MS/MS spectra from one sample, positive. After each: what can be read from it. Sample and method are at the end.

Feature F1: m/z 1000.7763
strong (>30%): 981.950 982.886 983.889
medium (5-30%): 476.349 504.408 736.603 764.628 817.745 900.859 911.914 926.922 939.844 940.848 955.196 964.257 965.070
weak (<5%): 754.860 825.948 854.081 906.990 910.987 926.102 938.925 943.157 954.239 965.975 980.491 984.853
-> Tentative composition C60H107NO8P+. This scan alone may not settle the call. Much of the strong signal is not assigned to this ion. Elutes at 1494 s.

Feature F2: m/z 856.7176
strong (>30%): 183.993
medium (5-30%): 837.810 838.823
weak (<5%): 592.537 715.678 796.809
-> Tentative composition C50H99NO7P+. This scan alone may not settle the call. Elutes at 1493 s.

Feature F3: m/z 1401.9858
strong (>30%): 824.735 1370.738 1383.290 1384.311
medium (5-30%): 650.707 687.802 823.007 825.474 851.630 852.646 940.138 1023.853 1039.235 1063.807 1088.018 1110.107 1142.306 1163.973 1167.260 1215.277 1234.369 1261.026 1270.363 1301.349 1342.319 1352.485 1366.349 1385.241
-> Tentative composition C77H143O17P2+. Another ion of the same compound would help confirm this. Much of the strong signal is not assigned to this ion. Elutes at 1495 s.

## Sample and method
Organism: Homo sapiens
Acquired on: LTQ Orbitrap Velos
Treatment: mock infection
Strain: HEK293T-ACE2
Time: 24 h
Material: cells
Project: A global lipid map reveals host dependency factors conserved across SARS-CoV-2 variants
Keywords: SARS-CoV-2, coronavirus, COVID-19, lipidomics, triacylglycerol, lipid droplets
Repository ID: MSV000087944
